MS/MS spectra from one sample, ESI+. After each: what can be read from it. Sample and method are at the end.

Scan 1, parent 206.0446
53.039 3
80.049 21
100.076 3
108.044 55 C6H6NO+ loss of C4H2O3
132.044 19 C8H6NO+ loss of C2H2O3
134.060 2
149.023 3
160.039 6 C9H6NO2+ loss of CH2O2
178.050 100 C9H8NO3+ loss of CO
206.044 58 C10H8NO4+ precursor
Tentatively xanthurenic acid, O=C(O)c1cc(O)c2cccc(O)c2n1 (C10H7NO4, [M+H]+). RT = 113 s.
Possible structures for C10H7NO4 [M+H]+ (probability): 0.64 xanthurenic acid, O=C(O)c1cc(O)c2cccc(O)c2n1 | 0.36 none of these

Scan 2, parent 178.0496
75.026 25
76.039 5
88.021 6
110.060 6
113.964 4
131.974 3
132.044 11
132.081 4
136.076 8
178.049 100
Ion formula C9H8NO3+; adduct and structure open. Possibly formed in the source. RT = 172 s

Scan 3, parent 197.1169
81.070 14 C6H9+
93.070 19 C7H9+
105.069 26 C8H9+ loss of C3H8O3
107.085 59 C8H11+ loss of C3H6O3
119.085 15 C9H11+ loss of C2H6O3
133.101 68 C10H13+ loss of CH2O2 + H2O
135.117 52 C10H15+ loss of CH2O3
161.096 28 C11H13O+ loss of 2 H2O
179.106 80 C11H15O2+ loss of H2O
197.117 100 C11H17O3+ precursor
Likely Loliolide, CC1(C)CC(O)CC2(C)OC(=O)C=C12 (C11H16O3, [M+H]+). Class: Benzofurans. RT = 267 s.
Possible structures for C11H16O3 [M+H]+ (probability): 0.82 Loliolide, CC1(C)CC(O)CC2(C)OC(=O)C=C12 | 0.18 none of these

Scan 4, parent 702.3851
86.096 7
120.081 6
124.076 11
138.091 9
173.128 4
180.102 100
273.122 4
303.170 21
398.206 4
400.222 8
Small ions: 138.091 C8H12NO+, 124.076 C7H10NO+, 120.081 C8H10N+, 86.096 C5H12N+. RT = 296 s

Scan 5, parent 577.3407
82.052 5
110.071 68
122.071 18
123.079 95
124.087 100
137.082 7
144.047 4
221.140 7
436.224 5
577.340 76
Small ions: 137.082 C6H9N4+, 124.087 C6H10N3+, 122.071 C6H8N3+, 110.071 C5H8N3+. Often a marker: 110.071 (histidine immonium); isomers are possible. RT = 334 s

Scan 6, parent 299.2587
55.054 21 C4H7+
57.034 25 C3H5O+
57.070 63 C4H9+
67.054 29 C5H7+
69.070 28 C5H9+
71.085 31 C5H11+
81.070 40 C6H9+
83.085 19 C6H11+
95.085 43 C7H11+
299.257 100 C18H35O3+ precursor
Tentatively the lipid MG 15:0 (C18H36O4, [M+H-H2O]+). RT = 414 s

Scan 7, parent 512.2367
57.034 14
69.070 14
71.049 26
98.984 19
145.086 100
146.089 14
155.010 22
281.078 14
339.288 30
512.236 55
Small ions: 145.086 C7H13O3+, 71.049 C4H7O+, 69.070 C5H9+, 57.034 C3H5O+. RT = 437 s

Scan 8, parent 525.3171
57.034 29 C3H5O+
57.070 36 C4H9+
71.049 25 C4H7O+
85.065 31 C5H9O+
98.984 18 H4O4P+
104.107 15
145.086 81 C7H13O3+
155.010 26 C3H8O5P+
159.101 100 C8H15O3+
184.073 17 C9H12O4+•
Best ion formula, uncertain: C25H50O9P+. RT = 494 s

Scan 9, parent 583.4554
67.054 42 C5H7+
69.070 36 C5H9+
81.070 46 C6H9+
83.085 32 C6H11+
93.070 37 C7H9+
95.085 36 C7H11+
121.101 48 C9H13+
135.117 31 C10H15+
253.216 29 C16H29O2+
277.216 100 C18H29O2+
Best ion formula, uncertain: C34H63O7+. Another ion of the same compound would help confirm this. RT = 497 s

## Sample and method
Source: Mus musculus
Instrument: Q Exactive
Preparation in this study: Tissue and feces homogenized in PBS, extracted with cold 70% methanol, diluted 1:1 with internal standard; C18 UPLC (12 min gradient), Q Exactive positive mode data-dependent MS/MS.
Genotype: wild type
Material: feces
Extract: 70% methanol
Data set: BAAT knockout mouse metabolome
Repository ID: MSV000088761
